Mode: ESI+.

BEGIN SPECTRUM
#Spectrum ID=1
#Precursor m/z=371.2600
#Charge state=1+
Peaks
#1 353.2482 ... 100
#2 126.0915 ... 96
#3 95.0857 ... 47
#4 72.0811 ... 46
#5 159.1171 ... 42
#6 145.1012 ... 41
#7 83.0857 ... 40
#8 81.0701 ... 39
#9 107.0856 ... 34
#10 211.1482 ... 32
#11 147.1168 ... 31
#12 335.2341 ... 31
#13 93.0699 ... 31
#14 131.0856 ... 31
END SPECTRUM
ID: C24H35O3+; most likely C24H38O5 as [M+H-2H2O]+. No structure assigned. Likely class: Steroids and steroid derivatives. A better scan would help confirm this. Retention time: 3.0 min.
Peak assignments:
  m/z 81.0701 C6H9+
  m/z 83.0857 C6H11+
  m/z 93.0699 C7H9+
  m/z 95.0857 C7H11+
  m/z 107.0856 C8H11+
  m/z 131.0856 C10H11+
  m/z 145.1012 C11H13+
  m/z 147.1168 C11H15+
  m/z 159.1171 C12H15+
  m/z 211.1482 C16H19+
  m/z 353.2482 C24H33O2+ loss of H2O
Ranked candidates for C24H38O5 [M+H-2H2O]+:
  3-Dehydrocholic acid, CC(CCC(=O)O)C1CCC2C3C(O)CC4CC(=O)CCC4(C)C3CC(O)C12C, p=11%
  CC(CCC(=O)O)C1CCC2C3C(O)C(=O)C4CC(O)CCC4(C)C3CCC12C, p=4%
  none of these, p=85%

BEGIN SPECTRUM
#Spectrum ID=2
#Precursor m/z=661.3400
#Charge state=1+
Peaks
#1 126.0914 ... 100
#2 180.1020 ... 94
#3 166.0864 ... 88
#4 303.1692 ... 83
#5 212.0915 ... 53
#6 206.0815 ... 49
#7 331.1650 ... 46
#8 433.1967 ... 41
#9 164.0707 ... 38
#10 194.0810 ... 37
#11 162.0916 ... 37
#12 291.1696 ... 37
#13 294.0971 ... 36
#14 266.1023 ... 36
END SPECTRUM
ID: Tentative composition C33H49N4O10+. Retention time: 3.3 min.
Peak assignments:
  m/z 126.0914 C7H12NO+
  m/z 162.0916 C10H12NO+
  m/z 164.0707 C9H10NO2+
  m/z 166.0864 C9H12NO2+
  m/z 180.1020 C10H14NO2+
  m/z 194.0810 C10H12NO3+
  m/z 206.0815 C11H12NO3+
  m/z 212.0915 C10H14NO4+
  m/z 266.1023 C13H16NO5+
  m/z 291.1696 C16H23N2O3+
  m/z 294.0971 C14H16NO6+
  m/z 303.1692 C17H23N2O3+
  m/z 331.1650 C18H23N2O4+
  m/z 433.1967 C22H29N2O7+

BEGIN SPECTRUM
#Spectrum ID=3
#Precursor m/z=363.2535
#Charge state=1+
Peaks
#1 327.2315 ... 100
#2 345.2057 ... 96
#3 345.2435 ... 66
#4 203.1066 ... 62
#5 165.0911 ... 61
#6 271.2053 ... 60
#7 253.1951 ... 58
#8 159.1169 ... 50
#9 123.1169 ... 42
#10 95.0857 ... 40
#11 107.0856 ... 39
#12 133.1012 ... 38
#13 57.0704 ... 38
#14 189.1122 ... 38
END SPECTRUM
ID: C22H35O4+; most likely C22H34O4 as [M+H]+. No structure assigned. Likely class: Steroids and steroid derivatives. Retention time: 4.1 min.
Peak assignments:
  m/z 57.0704 C4H9+
  m/z 95.0857 C7H11+
  m/z 107.0856 C8H11+
  m/z 123.1169 C9H15+
  m/z 159.1169 C12H15+
  m/z 165.0911 C10H13O2+
  m/z 189.1122 C9H17O4+
  m/z 203.1066 C13H15O2+
  m/z 253.1951 C19H25+
  m/z 271.2053 C19H27O+ loss of C3H8O3
  m/z 327.2315 C22H31O2+ loss of 2 H2O
  m/z 345.2435 C22H33O3+ loss of H2O
Ranked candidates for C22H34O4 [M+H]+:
  CC(C(=O)O)C1CCC2C3CCC4CC(O)CCC4(C)C3C(=O)CC12C, p=7%
  CC1C(=O)OC2CC3C4CCC5CC(O)C(O)CC5(C)C4CCC3(C)C21, p=3%
  none of these, p=90%

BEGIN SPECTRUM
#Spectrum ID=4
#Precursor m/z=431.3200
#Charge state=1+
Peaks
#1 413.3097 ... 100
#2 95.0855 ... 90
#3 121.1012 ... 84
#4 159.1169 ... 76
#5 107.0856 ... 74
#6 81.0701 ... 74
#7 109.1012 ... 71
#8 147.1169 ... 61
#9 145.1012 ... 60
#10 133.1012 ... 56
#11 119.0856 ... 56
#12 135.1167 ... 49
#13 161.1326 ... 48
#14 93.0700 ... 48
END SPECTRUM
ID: Neutral losses: H2O to 413.3097. Low-mass fragments fit 161.1326 C12H17+, 159.1169 C12H15+, 147.1169 C11H15+, 145.1012 C11H13+, 135.1167 C10H15+, 119.0856 C9H11+, 109.1012 C8H13+, 107.0856 C8H11+, 95.0855 C7H11+, 93.0700 C7H9+, 81.0701 C6H9+. Ranked ion formulas (unconfirmed): C24H47O4S+ (92% of fragment height). Retention time: 4.0 min.

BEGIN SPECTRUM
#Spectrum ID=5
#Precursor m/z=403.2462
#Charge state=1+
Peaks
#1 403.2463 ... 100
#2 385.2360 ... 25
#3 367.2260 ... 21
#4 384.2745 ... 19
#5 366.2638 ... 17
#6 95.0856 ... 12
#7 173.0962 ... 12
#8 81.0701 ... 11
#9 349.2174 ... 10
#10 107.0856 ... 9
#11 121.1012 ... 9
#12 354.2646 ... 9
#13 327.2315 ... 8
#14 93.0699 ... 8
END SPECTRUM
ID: C24H35O5+; most likely C24H34O5 as [M+H]+. No structure assigned. Likely class: Steroids and steroid derivatives. Retention time: 3.6 min.
Peak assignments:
  m/z 81.0701 C6H9+
  m/z 93.0699 C7H9+
  m/z 95.0856 C7H11+
  m/z 107.0856 C8H11+
  m/z 173.0962 C12H13O+
  m/z 327.2315 C22H31O2+ loss of C2H4O3
  m/z 349.2174 C24H29O2+ loss of 3 H2O
  m/z 367.2260 C24H31O3+ loss of 2 H2O
  m/z 385.2360 C24H33O4+ loss of H2O
  m/z 403.2463 precursor

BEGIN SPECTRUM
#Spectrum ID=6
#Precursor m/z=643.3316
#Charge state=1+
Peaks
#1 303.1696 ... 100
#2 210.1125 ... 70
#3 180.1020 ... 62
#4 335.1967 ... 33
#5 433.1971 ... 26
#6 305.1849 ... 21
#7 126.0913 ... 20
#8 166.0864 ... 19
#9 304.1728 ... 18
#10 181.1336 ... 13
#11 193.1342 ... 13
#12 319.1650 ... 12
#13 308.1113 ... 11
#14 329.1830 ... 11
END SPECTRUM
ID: C33H47N4O9+; most likely C33H46N4O9 as [M+H]+. No structure assigned. A better scan would help confirm this. Retention time: 3.5 min.
Peak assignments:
  m/z 126.0913 C7H12NO+
  m/z 166.0864 C9H12NO2+
  m/z 180.1020 C10H14NO2+
  m/z 181.1336 C10H17N2O+
  m/z 193.1342 C11H17N2O+
  m/z 210.1125 C11H16NO3+
  m/z 303.1696 C17H23N2O3+
  m/z 305.1849 C17H25N2O3+
  m/z 319.1650 C17H23N2O4+
  m/z 335.1967 C18H27N2O4+
  m/z 433.1971 C22H29N2O7+

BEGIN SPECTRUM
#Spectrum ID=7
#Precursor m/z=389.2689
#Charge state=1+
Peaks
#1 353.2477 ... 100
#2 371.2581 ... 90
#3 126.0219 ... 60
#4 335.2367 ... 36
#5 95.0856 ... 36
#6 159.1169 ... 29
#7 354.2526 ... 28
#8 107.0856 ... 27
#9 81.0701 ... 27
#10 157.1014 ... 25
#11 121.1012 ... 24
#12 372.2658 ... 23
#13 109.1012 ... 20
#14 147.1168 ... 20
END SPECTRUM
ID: [M+H-2H2O]+ of C24H40O6; probably CC(CCC(=O)O)C1CCC2C3C(O)C(O)C4CC(O)CCC4(C)C3CC(O)C12C or a near isomer. Likely class: Steroids and steroid derivatives. Retention time: 3.6 min.
Peak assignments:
  m/z 81.0701 C6H9+
  m/z 95.0856 C7H11+
  m/z 107.0856 C8H11+
  m/z 109.1012 C8H13+
  m/z 147.1168 C11H15+
  m/z 157.1014 C12H13+
  m/z 159.1169 C12H15+
  m/z 335.2367 C24H31O+ loss of 3 H2O
  m/z 353.2477 C24H33O2+ loss of 2 H2O
  m/z 371.2581 C24H35O3+ loss of H2O
  m/z 372.2658 C24H36O3+•
Ranked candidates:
  3beta,7alpha,12alpha-Trihydroxychol-5-en-24-oic Acid, CC(CCC(=O)O)C1CCC2C3C(O)C=C4CC(O)CCC4(C)C3CC(O)C12C as [M+H-H2O]+, p=11%
  CC(CCC(=O)O)C1CCC2C3C(O)C(O)C4CC(O)CCC4(C)C3CC(O)C12C as [M+H-2H2O]+, p=5%
  CC(CCC(=O)O)C1CCC2C3C(=O)C(O)C4CC(O)CCC4(C)C3CCC12C as [M+H-H2O]+, p=4%
  none of these, p=80%

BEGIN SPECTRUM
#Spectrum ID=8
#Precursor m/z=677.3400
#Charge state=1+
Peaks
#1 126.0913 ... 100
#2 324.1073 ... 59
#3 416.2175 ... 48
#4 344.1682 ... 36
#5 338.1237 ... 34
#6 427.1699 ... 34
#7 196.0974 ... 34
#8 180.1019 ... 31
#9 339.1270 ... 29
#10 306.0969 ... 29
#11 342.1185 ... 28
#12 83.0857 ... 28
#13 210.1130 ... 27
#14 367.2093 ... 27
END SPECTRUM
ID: Low-mass fragments fit 83.0857 C6H11+. Retention time: 3.1 min.

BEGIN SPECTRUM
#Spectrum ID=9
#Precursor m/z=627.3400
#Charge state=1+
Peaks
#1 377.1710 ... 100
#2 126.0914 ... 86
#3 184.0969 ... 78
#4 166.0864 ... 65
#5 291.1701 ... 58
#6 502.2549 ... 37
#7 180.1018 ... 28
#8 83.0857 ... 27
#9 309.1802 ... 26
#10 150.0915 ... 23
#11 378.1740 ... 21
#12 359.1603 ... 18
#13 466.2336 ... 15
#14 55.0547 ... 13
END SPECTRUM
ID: C33H47N4O8+; most likely C33H46N4O8 as [M+H]+. No structure assigned. Likely class: Tetrapyrroles and derivatives. Retention time: 3.7 min.
Peak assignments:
  m/z 55.0547 C4H7+
  m/z 83.0857 C6H11+
  m/z 126.0914 C7H12NO+
  m/z 150.0915 C9H12NO+
  m/z 166.0864 C9H12NO2+
  m/z 180.1018 C10H14NO2+
  m/z 184.0969 C9H14NO3+
  m/z 291.1701 C16H23N2O3+
  m/z 309.1802 C16H25N2O4+
  m/z 359.1603 C19H23N2O5+
  m/z 377.1710 C19H25N2O6+
  m/z 466.2336 C26H32N3O5+
  m/z 502.2549 C26H36N3O7+

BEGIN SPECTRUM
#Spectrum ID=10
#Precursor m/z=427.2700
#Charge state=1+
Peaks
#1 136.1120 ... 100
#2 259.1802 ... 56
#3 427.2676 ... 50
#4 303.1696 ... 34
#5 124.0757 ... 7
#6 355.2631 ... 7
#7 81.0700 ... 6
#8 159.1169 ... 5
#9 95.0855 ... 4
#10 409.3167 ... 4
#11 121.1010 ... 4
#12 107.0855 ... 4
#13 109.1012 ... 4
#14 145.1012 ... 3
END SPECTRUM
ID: Low-mass fragments fit 159.1169 C12H15+, 136.1120 C9H14N+, 81.0700 C6H9+. Ranked ion formulas (unconfirmed): C24H35N4O3+ (97% of fragment height). Retention time: 3.9 min.

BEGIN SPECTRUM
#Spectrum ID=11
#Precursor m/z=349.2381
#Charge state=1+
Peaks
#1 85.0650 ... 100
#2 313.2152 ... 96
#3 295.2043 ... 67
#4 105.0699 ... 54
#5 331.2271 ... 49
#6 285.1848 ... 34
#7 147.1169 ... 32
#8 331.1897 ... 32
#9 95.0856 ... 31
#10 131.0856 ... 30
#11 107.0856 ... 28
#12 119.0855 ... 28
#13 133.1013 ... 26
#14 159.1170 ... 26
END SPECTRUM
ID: C21H33O4+; most likely C21H32O4 as [M+H]+. No structure assigned. Likely class: Steroids and steroid derivatives. Retention time: 3.6 min.
Peak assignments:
  m/z 85.0650 C5H9O+
  m/z 95.0856 C7H11+
  m/z 105.0699 C8H9+
  m/z 107.0856 C8H11+
  m/z 119.0855 C9H11+
  m/z 131.0856 C10H11+
  m/z 147.1169 C11H15+
  m/z 159.1170 C12H15+
  m/z 285.1848 C19H25O2+ loss of C2H8O2
  m/z 295.2043 C21H27O+ loss of 3 H2O
  m/z 313.2152 C21H29O2+ loss of 2 H2O
  m/z 331.2271 C21H31O3+ loss of H2O
Ranked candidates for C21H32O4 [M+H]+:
  CC(=O)C1CCC2C3CC(=O)C4CC(O)C(O)CC4(C)C3CCC12C, p=5%
  Alfadolone, CC12CC(=O)C3C(CCC4CC(O)CCC43C)C1CCC2C(=O)CO, p=5%
  none of these, p=90%

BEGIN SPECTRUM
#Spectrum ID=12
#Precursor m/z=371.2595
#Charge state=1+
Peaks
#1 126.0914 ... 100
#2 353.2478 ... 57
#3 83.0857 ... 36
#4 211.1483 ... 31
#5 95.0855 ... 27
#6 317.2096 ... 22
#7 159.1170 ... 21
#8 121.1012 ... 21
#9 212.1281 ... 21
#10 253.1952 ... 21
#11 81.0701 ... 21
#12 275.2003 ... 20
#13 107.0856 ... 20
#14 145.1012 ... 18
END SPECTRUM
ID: C24H35O3+; most likely C24H38O5 as [M+H-2H2O]+. No structure assigned. Likely class: Steroids and steroid derivatives. Retention time: 3.2 min.
Peak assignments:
  m/z 81.0701 C6H9+
  m/z 83.0857 C6H11+
  m/z 95.0855 C7H11+
  m/z 107.0856 C8H11+
  m/z 145.1012 C11H13+
  m/z 159.1170 C12H15+
  m/z 211.1483 C16H19+
  m/z 253.1952 C19H25+
  m/z 275.2003 C18H27O2+ loss of C6H8O
  m/z 317.2096 C20H29O3+ loss of C4H6
  m/z 353.2478 C24H33O2+ loss of H2O

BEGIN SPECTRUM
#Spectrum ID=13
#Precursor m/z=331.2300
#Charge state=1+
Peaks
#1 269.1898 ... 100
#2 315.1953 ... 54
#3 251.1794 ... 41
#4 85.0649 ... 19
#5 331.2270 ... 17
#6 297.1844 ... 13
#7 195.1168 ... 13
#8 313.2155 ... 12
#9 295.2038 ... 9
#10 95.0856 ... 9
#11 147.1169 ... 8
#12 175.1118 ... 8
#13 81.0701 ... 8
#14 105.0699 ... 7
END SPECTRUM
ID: Tentative composition C21H31O3+. Retention time: 3.8 min.
Peak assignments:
  m/z 81.0701 C6H9+
  m/z 85.0649 C5H9O+
  m/z 95.0856 C7H11+
  m/z 105.0699 C8H9+
  m/z 147.1169 C11H15+
  m/z 175.1118 C12H15O+
  m/z 251.1794 C19H23+ loss of C2H8O3
  m/z 269.1898 C19H25O+ loss of C2H6O2
  m/z 295.2038 C21H27O+ loss of 2 H2O
  m/z 297.1844 C20H25O2+ loss of CH6O
  m/z 313.2155 C21H29O2+ loss of H2O
  m/z 315.1953 C20H27O3+ loss of CH4
  m/z 331.2270 precursor

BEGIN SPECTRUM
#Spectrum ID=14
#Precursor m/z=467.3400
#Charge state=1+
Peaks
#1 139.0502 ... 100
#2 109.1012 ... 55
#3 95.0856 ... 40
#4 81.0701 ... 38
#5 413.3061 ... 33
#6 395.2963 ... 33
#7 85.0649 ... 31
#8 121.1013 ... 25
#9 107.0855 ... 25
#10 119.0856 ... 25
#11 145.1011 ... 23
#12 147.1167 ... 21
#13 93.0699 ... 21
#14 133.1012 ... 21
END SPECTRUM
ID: Tentative composition C27H47O6+. Retention time: 3.4 min.
Peak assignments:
  m/z 81.0701 C6H9+
  m/z 85.0649 C5H9O+
  m/z 93.0699 C7H9+
  m/z 95.0856 C7H11+
  m/z 107.0855 C8H11+
  m/z 109.1012 C8H13+
  m/z 119.0856 C9H11+
  m/z 145.1011 C11H13+
  m/z 147.1167 C11H15+
  m/z 395.2963 C27H39O2+ loss of H8O4
  m/z 413.3061 C27H41O3+ loss of 3 H2O

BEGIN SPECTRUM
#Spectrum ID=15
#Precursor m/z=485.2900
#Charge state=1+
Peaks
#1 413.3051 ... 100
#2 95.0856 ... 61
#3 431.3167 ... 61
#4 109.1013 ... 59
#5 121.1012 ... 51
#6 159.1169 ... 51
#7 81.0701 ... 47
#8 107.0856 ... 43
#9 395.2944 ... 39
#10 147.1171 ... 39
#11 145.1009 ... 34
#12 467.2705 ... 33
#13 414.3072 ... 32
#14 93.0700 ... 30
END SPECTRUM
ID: Low-mass fragments fit 159.1169 C12H15+, 147.1171 C11H15+, 145.1009 C11H13+, 109.1013 C8H13+, 107.0856 C8H11+, 95.0856 C7H11+, 93.0700 C7H9+, 81.0701 C6H9+. Retention time: 4.1 min.

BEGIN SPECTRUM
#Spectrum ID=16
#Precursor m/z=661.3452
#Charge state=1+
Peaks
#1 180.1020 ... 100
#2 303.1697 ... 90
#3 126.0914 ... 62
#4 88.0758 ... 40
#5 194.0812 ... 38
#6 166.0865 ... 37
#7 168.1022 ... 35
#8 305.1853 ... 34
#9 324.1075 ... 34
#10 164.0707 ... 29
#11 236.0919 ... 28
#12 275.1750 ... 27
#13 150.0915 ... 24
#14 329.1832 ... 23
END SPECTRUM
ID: Tentative composition C33H49N4O10+. A better scan would help confirm this. Retention time: 3.5 min.
Peak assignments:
  m/z 88.0758 C4H10NO+
  m/z 126.0914 C7H12NO+
  m/z 150.0915 C9H12NO+
  m/z 164.0707 C9H10NO2+
  m/z 166.0865 C9H12NO2+
  m/z 168.1022 C9H14NO2+
  m/z 180.1020 C10H14NO2+
  m/z 194.0812 C10H12NO3+
  m/z 236.0919 C12H14NO4+
  m/z 275.1750 C16H23N2O2+
  m/z 303.1697 C17H23N2O3+
  m/z 305.1853 C17H25N2O3+
  m/z 324.1075 C15H18NO7+
  m/z 329.1832 C14H25N4O5+

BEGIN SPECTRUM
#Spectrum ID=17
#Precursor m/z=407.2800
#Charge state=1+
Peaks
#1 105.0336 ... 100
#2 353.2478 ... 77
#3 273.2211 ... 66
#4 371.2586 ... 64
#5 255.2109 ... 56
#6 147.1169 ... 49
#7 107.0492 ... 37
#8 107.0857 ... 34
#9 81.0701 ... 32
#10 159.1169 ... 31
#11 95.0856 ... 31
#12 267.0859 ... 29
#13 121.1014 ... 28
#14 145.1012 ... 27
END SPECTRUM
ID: Tentatively CC(CCC(=O)O)C1CCC2C3C(=O)C(O)C4CC(O)CCC4(C)C3CCC12C or a related isomer (C24H38O5, [M+H]+). Likely class: Steroids and steroid derivatives. Retention time: 3.1 min.
Peak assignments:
  m/z 81.0701 C6H9+
  m/z 95.0856 C7H11+
  m/z 105.0336 C7H5O+
  m/z 107.0492 C7H7O+
  m/z 107.0857 C8H11+
  m/z 145.1012 C11H13+
  m/z 147.1169 C11H15+
  m/z 159.1169 C12H15+
  m/z 255.2109 C19H27+
  m/z 273.2211 C19H29O+
  m/z 353.2478 C24H33O2+ loss of 3 H2O
  m/z 371.2586 C24H35O3+ loss of 2 H2O

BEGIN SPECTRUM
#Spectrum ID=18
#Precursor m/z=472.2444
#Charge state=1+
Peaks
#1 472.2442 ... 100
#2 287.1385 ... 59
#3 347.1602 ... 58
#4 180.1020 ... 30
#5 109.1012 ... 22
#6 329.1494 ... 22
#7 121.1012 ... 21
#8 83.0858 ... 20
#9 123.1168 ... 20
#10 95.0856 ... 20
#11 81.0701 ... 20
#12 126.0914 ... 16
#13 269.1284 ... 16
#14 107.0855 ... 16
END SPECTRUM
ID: Tentative composition C25H34N3O6+. Retention time: 3.5 min.
Peak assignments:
  m/z 81.0701 C6H9+
  m/z 83.0858 C6H11+
  m/z 95.0856 C7H11+
  m/z 107.0855 C8H11+
  m/z 109.1012 C8H13+
  m/z 123.1168 C9H15+
  m/z 126.0914 C7H12NO+
  m/z 180.1020 C10H14NO2+
  m/z 269.1284 C16H17N2O2+
  m/z 287.1385 C16H19N2O3+
  m/z 329.1494 C18H21N2O4+
  m/z 347.1602 C18H23N2O5+
  m/z 472.2442 precursor

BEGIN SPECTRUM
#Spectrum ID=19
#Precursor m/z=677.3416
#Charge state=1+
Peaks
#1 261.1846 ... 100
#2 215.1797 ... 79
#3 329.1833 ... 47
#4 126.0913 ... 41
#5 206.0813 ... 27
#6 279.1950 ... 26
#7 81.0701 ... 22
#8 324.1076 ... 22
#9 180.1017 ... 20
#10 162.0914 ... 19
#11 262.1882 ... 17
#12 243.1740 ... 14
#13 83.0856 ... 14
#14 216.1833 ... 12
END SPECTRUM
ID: Low-mass fragments fit 83.0856 C6H11+, 81.0701 C6H9+. Retention time: 3.5 min.

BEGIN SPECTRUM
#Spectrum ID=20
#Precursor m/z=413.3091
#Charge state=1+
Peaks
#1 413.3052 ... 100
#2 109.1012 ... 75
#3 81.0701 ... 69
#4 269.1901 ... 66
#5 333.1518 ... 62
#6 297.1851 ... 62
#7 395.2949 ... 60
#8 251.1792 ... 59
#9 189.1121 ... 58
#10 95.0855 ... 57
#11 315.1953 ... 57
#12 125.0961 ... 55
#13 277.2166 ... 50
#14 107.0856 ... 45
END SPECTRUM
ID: Low-mass fragments fit 109.1012 C8H13+, 107.0856 C8H11+, 95.0855 C7H11+, 81.0701 C6H9+. Retention time: 3.1 min.

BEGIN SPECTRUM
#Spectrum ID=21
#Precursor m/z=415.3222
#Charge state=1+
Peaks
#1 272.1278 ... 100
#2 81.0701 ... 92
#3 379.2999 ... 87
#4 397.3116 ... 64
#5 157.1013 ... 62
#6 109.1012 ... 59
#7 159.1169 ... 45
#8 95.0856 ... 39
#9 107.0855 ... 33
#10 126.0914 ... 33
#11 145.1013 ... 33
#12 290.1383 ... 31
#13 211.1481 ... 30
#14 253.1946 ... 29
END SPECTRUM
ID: The ion is C27H43O3+. Likely class: Steroids and steroid derivatives. Retention time: 3.4 min.
Peak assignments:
  m/z 81.0701 C6H9+
  m/z 95.0856 C7H11+
  m/z 107.0855 C8H11+
  m/z 109.1012 C8H13+
  m/z 145.1013 C11H13+
  m/z 157.1013 C12H13+
  m/z 159.1169 C12H15+
  m/z 211.1481 C16H19+
  m/z 253.1946 C19H25+
  m/z 379.2999 C27H39O+ loss of 2 H2O
  m/z 397.3116 C27H41O2+ loss of H2O

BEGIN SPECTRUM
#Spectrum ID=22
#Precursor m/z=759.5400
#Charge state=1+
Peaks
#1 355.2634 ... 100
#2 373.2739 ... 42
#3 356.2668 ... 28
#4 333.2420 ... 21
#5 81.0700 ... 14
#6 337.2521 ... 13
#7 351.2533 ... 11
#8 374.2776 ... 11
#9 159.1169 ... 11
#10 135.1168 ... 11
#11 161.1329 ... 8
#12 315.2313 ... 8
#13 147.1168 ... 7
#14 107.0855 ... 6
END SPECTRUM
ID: Low-mass fragments fit 161.1329 C12H17+, 159.1169 C12H15+, 147.1168 C11H15+, 135.1168 C10H15+, 107.0855 C8H11+, 81.0700 C6H9+. Retention time: 3.7 min.

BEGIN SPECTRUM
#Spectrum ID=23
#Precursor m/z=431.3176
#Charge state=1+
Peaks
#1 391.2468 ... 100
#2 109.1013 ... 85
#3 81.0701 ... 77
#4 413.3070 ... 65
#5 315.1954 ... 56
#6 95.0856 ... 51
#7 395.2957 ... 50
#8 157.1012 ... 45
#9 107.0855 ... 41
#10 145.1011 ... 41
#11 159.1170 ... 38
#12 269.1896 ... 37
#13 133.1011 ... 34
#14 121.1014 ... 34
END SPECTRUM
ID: The ion is C27H43O4+. A better scan would help confirm this. Retention time: 3.0 min.
Peak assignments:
  m/z 81.0701 C6H9+
  m/z 95.0856 C7H11+
  m/z 107.0855 C8H11+
  m/z 109.1013 C8H13+
  m/z 145.1011 C11H13+
  m/z 157.1012 C12H13+
  m/z 159.1170 C12H15+
  m/z 269.1896 C19H25O+
  m/z 315.1954 C20H27O3+
  m/z 395.2957 C27H39O2+ loss of 2 H2O
  m/z 413.3070 C27H41O3+ loss of H2O

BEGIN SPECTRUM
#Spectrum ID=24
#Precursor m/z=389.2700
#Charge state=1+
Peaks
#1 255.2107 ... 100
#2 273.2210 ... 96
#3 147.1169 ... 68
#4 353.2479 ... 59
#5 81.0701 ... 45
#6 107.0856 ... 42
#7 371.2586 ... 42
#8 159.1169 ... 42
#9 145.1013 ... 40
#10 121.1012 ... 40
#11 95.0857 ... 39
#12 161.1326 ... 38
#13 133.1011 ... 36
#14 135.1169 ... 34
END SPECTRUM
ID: Tentative composition C24H37O4+. Retention time: 3.0 min.
Peak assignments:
  m/z 81.0701 C6H9+
  m/z 95.0857 C7H11+
  m/z 107.0856 C8H11+
  m/z 135.1169 C10H15+
  m/z 145.1013 C11H13+
  m/z 147.1169 C11H15+
  m/z 159.1169 C12H15+
  m/z 161.1326 C12H17+
  m/z 255.2107 C19H27+
  m/z 273.2210 C19H29O+
  m/z 353.2479 C24H33O2+ loss of 2 H2O
  m/z 371.2586 C24H35O3+ loss of H2O

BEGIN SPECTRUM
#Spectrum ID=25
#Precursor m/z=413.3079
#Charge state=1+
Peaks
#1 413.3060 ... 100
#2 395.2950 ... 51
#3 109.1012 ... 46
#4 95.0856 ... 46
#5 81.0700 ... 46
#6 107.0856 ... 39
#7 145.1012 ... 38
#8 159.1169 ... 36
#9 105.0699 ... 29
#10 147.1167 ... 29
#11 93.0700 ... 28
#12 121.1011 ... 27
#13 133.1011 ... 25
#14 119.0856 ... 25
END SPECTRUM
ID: The ion is C27H41O3+. Likely class: Steroids and steroid derivatives. A better scan would help confirm this. Retention time: 3.8 min.
Peak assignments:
  m/z 81.0700 C6H9+
  m/z 93.0700 C7H9+
  m/z 95.0856 C7H11+
  m/z 105.0699 C8H9+
  m/z 107.0856 C8H11+
  m/z 109.1012 C8H13+
  m/z 119.0856 C9H11+
  m/z 145.1012 C11H13+
  m/z 147.1167 C11H15+
  m/z 159.1169 C12H15+
  m/z 395.2950 C27H39O2+ loss of H2O
  m/z 413.3060 precursor
Ranked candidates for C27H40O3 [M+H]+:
  Calcipotriol, C=C1C(=CC=C2CCCC3(C)C2CCC3C(C)C=CC(O)C2CC2)CC(O)CC1O, p=12%
  none of these, p=88%

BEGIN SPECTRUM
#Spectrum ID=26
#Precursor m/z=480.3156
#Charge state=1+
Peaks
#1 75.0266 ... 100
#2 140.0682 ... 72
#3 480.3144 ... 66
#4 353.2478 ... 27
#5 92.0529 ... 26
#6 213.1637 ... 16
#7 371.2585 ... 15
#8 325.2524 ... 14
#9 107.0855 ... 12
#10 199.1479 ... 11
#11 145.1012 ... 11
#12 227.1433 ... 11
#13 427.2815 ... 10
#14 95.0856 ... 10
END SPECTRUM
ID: Tentative composition C27H46NO4S+. Retention time: 3.8 min.
Peak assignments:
  m/z 75.0266 C3H7S+
  m/z 92.0529 C3H10NS+
  m/z 95.0856 C7H11+
  m/z 107.0855 C8H11+
  m/z 145.1012 C11H13+
  m/z 199.1479 C15H19+
  m/z 213.1637 C16H21+
  m/z 227.1433 C16H19O+
  m/z 325.2524 C23H33O+
  m/z 353.2478 C24H33O2+
  m/z 371.2585 C24H35O3+
  m/z 480.3144 precursor
Ranked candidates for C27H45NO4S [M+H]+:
  CSCCNC(=O)CCC(C)C1CCC2C3C(O)CC4CC(O)CCC4(C)C3CC(=O)C12C (in silico), p=17%
  none of these, p=83%

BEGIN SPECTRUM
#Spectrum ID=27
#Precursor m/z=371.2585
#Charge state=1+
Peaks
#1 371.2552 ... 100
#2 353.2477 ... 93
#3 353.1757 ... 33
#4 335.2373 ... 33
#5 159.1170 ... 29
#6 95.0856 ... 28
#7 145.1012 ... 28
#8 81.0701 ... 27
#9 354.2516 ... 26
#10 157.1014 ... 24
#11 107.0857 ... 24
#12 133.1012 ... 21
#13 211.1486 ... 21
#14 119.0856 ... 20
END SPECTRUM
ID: Neutral losses: H2O to 353.2477, 2 H2O to 335.2373. Low-mass fragments fit 159.1170 C12H15+, 157.1014 C12H13+, 145.1012 C11H13+, 119.0856 C9H11+, 107.0857 C8H11+, 95.0856 C7H11+, 81.0701 C6H9+. Retention time: 3.4 min.

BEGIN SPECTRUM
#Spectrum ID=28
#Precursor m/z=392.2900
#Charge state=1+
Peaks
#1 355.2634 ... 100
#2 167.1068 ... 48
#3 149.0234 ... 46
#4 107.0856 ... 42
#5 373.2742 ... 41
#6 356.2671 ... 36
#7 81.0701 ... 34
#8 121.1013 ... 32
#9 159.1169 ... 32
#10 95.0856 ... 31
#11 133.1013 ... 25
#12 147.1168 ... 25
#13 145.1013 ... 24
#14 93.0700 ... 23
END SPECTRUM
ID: Low-mass fragments fit 159.1169 C12H15+, 147.1168 C11H15+, 145.1013 C11H13+, 107.0856 C8H11+, 95.0856 C7H11+, 93.0700 C7H9+, 81.0701 C6H9+. Retention time: 3.5 min.

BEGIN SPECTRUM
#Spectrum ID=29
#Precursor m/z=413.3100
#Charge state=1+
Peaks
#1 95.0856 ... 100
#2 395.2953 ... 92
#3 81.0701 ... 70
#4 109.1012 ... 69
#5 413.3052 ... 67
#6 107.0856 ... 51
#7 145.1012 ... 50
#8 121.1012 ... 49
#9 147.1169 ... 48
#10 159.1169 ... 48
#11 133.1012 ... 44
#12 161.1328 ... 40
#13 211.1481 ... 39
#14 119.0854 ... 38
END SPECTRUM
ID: Low-mass fragments fit 161.1328 C12H17+, 159.1169 C12H15+, 147.1169 C11H15+, 145.1012 C11H13+, 119.0854 C9H11+, 109.1012 C8H13+, 107.0856 C8H11+, 95.0856 C7H11+, 81.0701 C6H9+. Retention time: 3.6 min.

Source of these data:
Source: Rattus norvegicus
Acquired on: Q Exactive
Preparation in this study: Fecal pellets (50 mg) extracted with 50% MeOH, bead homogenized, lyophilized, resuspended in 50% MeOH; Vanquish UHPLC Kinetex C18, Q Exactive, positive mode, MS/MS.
Sample: material: feces
Project: ONR RatStudy
